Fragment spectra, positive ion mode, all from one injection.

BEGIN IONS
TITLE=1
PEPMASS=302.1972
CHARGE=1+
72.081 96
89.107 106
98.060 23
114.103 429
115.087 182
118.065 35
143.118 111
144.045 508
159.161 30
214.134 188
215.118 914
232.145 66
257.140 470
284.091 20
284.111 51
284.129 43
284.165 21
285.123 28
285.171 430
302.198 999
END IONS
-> Losses from the precursor: NH3 to 285.171, C2H7N to 257.140. Ranked ion formulas (unconfirmed): C16H24N5O+ (score 0.69, explains 90%). If right, neutral C16H23N5O, [M+H]+. Assuming C16H24N5O+: peaks explained: 285.171 C16H21N4O+, 257.140 C14H17N4O+, 232.145 C13H18N3O+, 215.118 C13H15N2O+, 214.134 C13H16N3+, 144.045 C9H6NO+, 143.118 C7H15N2O+, 115.087 C5H11N2O+, 114.103 C5H12N3+, 89.107 C4H13N2+, 72.081 C4H10N+. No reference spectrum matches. RT 713 s.

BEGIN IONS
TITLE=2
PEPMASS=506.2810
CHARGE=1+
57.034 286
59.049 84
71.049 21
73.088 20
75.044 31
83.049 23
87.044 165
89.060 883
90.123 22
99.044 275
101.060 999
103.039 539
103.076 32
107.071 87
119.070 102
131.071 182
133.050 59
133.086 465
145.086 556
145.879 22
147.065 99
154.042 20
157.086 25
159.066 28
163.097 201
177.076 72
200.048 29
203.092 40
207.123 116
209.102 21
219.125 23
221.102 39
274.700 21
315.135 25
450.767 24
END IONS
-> Fragments with one fitting formula: 145.086 C7H13O3+, 133.086 C6H13O3+, 131.071 C6H11O3+, 119.070 C5H11O3+, 107.071 C4H11O3+, 103.039 C4H7O3+, 101.060 C5H9O2+, 99.044 C5H7O2+, 89.060 C4H9O2+, 87.044 C4H7O2+, 59.049 C3H7O+, 57.034 C3H5O+. Ranked ion formulas (unconfirmed): C20H44NO13+ (score 0.28, explains 100%); C24H46NO6P2+ (score 0.09, explains 100%). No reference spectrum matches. RT 686 s.

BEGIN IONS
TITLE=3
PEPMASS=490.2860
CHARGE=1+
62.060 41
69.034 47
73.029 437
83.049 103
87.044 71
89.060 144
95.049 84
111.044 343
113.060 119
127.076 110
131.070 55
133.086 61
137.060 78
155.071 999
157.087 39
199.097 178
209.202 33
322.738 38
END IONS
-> Ranked ion formulas (unconfirmed): C20H44NO12+ (score 0.56, explains 94%). If right, neutral C20H40O12, [M+NH4]+. Assuming C20H44NO12+: fragments: 199.097 C10H15O4+, 155.071 C8H11O3+, 137.060 C8H9O2+, 133.086 C6H13O3+, 131.070 C6H11O3+, 127.076 C7H11O2+, 113.060 C6H9O2+, 111.044 C6H7O2+, 95.049 C6H7O+, 89.060 C4H9O2+, 87.044 C4H7O2+, 83.049 C5H7O+, 73.029 C3H5O2+, 69.034 C4H5O+. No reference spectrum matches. RT 633 s.

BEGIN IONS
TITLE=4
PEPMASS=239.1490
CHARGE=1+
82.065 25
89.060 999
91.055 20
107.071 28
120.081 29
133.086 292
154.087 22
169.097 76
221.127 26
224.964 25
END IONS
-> [M+H]+ of C10H22O6; probably pentaethylene glycol, OCCOCCOCCOCCOCCO or a near isomer. Likely class: Organooxygen compounds. Estimated probability 0.81. RT 632 s.
Possible structures for C10H22O6 [M+H]+ (probability): pentaethylene glycol, OCCOCCOCCOCCOCCO 0.41; other 0.59
Fragment ions: 89.060 C4H9O2+; 133.086 C6H13O3+

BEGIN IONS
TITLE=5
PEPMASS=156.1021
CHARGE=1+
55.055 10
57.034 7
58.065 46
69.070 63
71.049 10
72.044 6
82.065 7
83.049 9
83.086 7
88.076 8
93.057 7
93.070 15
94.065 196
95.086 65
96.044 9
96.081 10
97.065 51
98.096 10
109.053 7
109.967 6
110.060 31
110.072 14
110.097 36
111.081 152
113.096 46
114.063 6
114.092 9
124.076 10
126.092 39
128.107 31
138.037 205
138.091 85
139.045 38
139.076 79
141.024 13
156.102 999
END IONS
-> Ion C8H14NO2+, likely [M+H]+ of C8H13NO2; structure open. Estimated probability 0.75. RT 646 s.
Possible structures for C8H13NO2 [M+H]+ (probability): Bemegride, CCC1(C)CC(=O)NC(=O)C1 0.15; other 0.85
Fragment ions: 55.055 C4H7+; 58.065 C3H8N+ loss of C5H6O2; 69.070 C5H9+ loss of C3H5NO2; 71.049 C4H7O+ loss of C4H7NO; 83.049 C5H7O+ loss of C3H7NO; 93.070 C7H9+ loss of CH5NO2; 94.065 C6H8N+ loss of C2H6O2; 95.086 C7H11+ loss of CH3NO2; 96.044 C5H6NO+ loss of C3H8O; 96.081 C6H10N+ loss of C2H4O2; 97.065 C6H9O+ loss of C2H5NO; 98.096 C6H12N+ loss of C2H2O2; 110.060 C6H8NO+ loss of C2H6O; 110.097 C7H12N+ loss of CH2O2; 111.081 C7H11O+ loss of CH3NO; 113.096 C7H13O+ loss of HNCO; 114.092 C6H12NO+ loss of C2H2O; 124.076 C7H10NO+ loss of CH4O; 126.092 C7H12NO+ loss of CH2O; 128.107 C7H14NO+ loss of CO; 138.091 C8H12NO+ loss of H2O; 139.076 C8H11O2+ loss of NH3; 156.102 precursor

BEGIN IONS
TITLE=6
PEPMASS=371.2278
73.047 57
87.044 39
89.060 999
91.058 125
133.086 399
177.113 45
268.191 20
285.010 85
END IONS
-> [M+H]+ of C16H34O9; best candidate, uncertain: Octaethylene glycol, OCCOCCOCCOCCOCCOCCOCCOCCO. Likely class: Organooxygen compounds. Estimated probability 0.64. RT 706 s.
Possible structures for C16H34O9 [M+H]+ (probability): Octaethylene glycol, OCCOCCOCCOCCOCCOCCOCCOCCO 0.64; other 0.36
Fragment ions: 89.060 C4H9O2+; 133.086 C6H13O3+; 177.113 C8H17O4+

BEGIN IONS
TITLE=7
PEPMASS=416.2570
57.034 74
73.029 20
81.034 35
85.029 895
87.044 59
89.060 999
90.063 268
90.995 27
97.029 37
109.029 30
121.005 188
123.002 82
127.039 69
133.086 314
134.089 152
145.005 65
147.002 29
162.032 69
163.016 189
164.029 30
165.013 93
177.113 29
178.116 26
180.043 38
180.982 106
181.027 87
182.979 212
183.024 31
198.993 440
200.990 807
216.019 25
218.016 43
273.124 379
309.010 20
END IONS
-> Ion formula probably C18H39O10+. What was isolated is the M+1 isotope of that ion. RT 722 s.

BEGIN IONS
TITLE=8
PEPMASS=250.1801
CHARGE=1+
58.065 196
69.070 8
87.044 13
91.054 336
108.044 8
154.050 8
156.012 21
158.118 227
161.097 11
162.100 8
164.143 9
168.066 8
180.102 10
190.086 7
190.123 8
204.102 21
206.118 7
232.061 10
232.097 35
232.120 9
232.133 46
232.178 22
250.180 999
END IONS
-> Ion C15H24NO2+, likely [M]+ of C15H24NO2; structure open. Estimated probability 0.80. RT 635 s.
Possible structures (probability): C[N+](C)(CCCCCC(=O)O)Cc1ccccc1 as [M]+ (in silico) 0.16; N,O-Desmethyltramadol, CN(C)CC1CCCCC1(O)c1cccc(O)c1 as [M+H]+ 0.10; other 0.74
Fragment ions: 58.065 C3H8N+; 91.054 C7H7+; 158.118 C8H16NO2+ loss of C7H8; 250.180 precursor

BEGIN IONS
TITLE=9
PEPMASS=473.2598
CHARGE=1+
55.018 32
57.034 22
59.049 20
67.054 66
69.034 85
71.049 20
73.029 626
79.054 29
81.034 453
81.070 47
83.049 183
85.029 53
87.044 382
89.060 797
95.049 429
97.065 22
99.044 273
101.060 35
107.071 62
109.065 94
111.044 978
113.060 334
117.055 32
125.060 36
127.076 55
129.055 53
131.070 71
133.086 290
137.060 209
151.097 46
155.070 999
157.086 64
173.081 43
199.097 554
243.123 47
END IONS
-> Ion formula probably C20H41O12+. Likely class: Organooxygen compounds. Estimated probability 0.81. RT 663 s.
Fragment ions: 67.054 C5H7+; 69.034 C4H5O+; 73.029 C3H5O2+; 81.034 C5H5O+; 81.070 C6H9+; 83.049 C5H7O+; 85.029 C4H5O2+; 87.044 C4H7O2+; 89.060 C4H9O2+; 95.049 C6H7O+; 99.044 C5H7O2+; 107.071 C4H11O3+; 109.065 C7H9O+; 111.044 C6H7O2+; 113.060 C6H9O2+; 127.076 C7H11O2+; 129.055 C6H9O3+; 131.070 C6H11O3+; 133.086 C6H13O3+; 137.060 C8H9O2+; 151.097 C6H15O4+; 155.070 C8H11O3+; 157.086 C8H13O3+; 173.081 C8H13O4+; 199.097 C10H15O4+; 243.123 C12H19O5+

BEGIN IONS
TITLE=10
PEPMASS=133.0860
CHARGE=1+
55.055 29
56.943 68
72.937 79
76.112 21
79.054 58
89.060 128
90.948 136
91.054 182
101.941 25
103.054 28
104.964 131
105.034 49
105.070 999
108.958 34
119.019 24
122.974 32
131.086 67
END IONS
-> Fragments with one fitting formula: 89.060 C4H9O2+. No formula scored well. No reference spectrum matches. RT 632 s.

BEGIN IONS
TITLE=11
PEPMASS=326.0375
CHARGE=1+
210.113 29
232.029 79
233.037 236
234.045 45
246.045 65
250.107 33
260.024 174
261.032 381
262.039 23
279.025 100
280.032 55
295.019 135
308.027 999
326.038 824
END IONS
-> [M+H]+ of C11H11N5O3S2, probably Urothion, CSc1c(C(O)CO)sc2nc3nc(N)[nH]c(=O)c3nc12. Likely class: Pteridines and derivatives. Estimated probability 0.77. RT 626 s.
Possible structures for C11H11N5O3S2 [M+H]+ (probability): Urothion, CSc1c(C(O)CO)sc2nc3nc(N)[nH]c(=O)c3nc12 0.77; other 0.23
Fragment ions: 232.029 C9H6N5OS+ loss of C2H6O2S; 233.037 C9H7N5OS+•; 234.045 C9H8N5OS+ loss of C2H4O2S; 246.045 C10H8N5OS+ loss of CH4O2S; 260.024 C10H6N5O2S+ loss of CH6OS; 261.032 C10H7N5O2S+•; 279.025 C10H9N5OS2+•; 280.032 C10H10N5OS2+ loss of CH2O2; 295.019 C10H9N5O2S2+•; 308.027 C11H10N5O2S2+ loss of H2O; 326.038 precursor

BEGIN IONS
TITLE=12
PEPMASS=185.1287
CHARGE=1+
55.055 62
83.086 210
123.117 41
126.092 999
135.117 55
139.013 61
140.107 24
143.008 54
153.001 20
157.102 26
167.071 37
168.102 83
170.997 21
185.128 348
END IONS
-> Ion C9H17N2O2+, likely [M+H]+ of C9H16N2O2; structure open. Estimated probability 0.73. RT 684 s.
Fragment ions: 55.055 C4H7+; 83.086 C6H11+; 126.092 C7H12NO+ loss of C2H5NO; 168.102 C9H14NO2+ loss of NH3; 185.128 precursor

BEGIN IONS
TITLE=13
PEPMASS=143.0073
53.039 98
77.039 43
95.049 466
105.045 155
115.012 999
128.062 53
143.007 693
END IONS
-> Ion formula probably C7H6ClO+. What was isolated is the M+2 isotope of that ion. RT 691 s.

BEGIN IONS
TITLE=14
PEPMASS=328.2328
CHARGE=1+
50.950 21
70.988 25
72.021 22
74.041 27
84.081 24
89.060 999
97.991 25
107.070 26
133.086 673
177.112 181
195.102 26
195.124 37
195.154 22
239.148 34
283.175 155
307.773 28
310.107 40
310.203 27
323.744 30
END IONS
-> [M+NH4]+ of C14H30O7; best candidate, uncertain: CCOCCOCCOCCOCCOCCOCCO. Likely class: Organooxygen compounds. Estimated probability 0.61. RT 631 s.
Possible structures for C14H30O7 [M+NH4]+ (probability): CCOCCOCCOCCOCCOCCOCCO 0.61; other 0.39
Fragment ions: 89.060 C4H9O2+; 133.086 C6H13O3+; 177.112 C8H17O4+; 283.175 C12H27O7+ loss of C2H7N

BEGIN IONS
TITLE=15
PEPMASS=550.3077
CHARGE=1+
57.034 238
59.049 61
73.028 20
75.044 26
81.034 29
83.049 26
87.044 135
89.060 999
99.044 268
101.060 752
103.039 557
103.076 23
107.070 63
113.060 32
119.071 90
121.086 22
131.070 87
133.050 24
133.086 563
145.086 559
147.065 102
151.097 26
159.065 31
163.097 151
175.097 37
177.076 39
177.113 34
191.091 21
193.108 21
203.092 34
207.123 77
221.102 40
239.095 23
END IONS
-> Fragments with one fitting formula: 145.086 C7H13O3+, 133.086 C6H13O3+, 131.070 C6H11O3+, 119.071 C5H11O3+, 107.070 C4H11O3+, 103.039 C4H7O3+, 101.060 C5H9O2+, 99.044 C5H7O2+, 89.060 C4H9O2+, 87.044 C4H7O2+, 59.049 C3H7O+, 57.034 C3H5O+. Ranked ion formulas (unconfirmed): C22H48NO14+ (score 0.25, explains 100%). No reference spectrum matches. RT 704 s.

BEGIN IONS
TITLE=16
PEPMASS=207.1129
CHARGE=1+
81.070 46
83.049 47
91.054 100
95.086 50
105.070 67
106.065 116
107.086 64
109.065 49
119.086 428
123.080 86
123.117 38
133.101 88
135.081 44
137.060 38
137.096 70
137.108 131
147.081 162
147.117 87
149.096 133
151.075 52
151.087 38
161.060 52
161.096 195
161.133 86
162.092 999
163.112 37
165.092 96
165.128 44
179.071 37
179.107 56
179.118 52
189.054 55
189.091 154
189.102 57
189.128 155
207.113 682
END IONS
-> [M+H]+ of C11H14N2O2; best candidate, uncertain: Phenylethylmalonamide, CCC(C(N)=O)(C(N)=O)c1ccccc1. Estimated probability 0.58. RT 662 s.
Possible structures for C11H14N2O2 [M+H]+ (probability): Phenylethylmalonamide, CCC(C(N)=O)(C(N)=O)c1ccccc1 0.58; other 0.42
Fragment ions: 81.070 C6H9+; 83.049 C5H7O+; 91.054 C7H7+; 95.086 C7H11+; 105.070 C8H9+; 106.065 C7H8N+; 107.086 C8H11+; 109.065 C7H9O+ loss of C4H6N2O; 119.086 C9H11+ loss of C2H4N2O2; 123.080 C8H11O+ loss of C3H4N2O; 133.101 C10H13+ loss of CH2N2O2; 135.081 C9H11O+ loss of C2H4N2O; 137.096 C9H13O+ loss of C2H2N2O; 137.108 C8H13N2+ loss of C3H2O2; 147.081 C10H11O+ loss of CH4N2O; 149.096 C10H13O+ loss of CH2N2O; 161.060 C10H9O2+ loss of CH6N2; 162.092 C10H12NO+ loss of CH3NO; 165.092 C10H13O2+ loss of CH2N2; 179.118 C10H15N2O+ loss of CO; 189.102 C11H13N2O+ loss of H2O; 207.113 precursor

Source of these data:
MS platform: Q Exactive HF
Study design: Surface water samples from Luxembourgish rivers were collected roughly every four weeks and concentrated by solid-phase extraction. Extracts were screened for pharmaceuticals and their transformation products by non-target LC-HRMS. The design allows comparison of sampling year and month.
Material: river surface water
Extract: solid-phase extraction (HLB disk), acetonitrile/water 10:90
Method: LC-HRMS Q Exactive HF, positive mode
Setting: river, Luxembourg monitoring
Study: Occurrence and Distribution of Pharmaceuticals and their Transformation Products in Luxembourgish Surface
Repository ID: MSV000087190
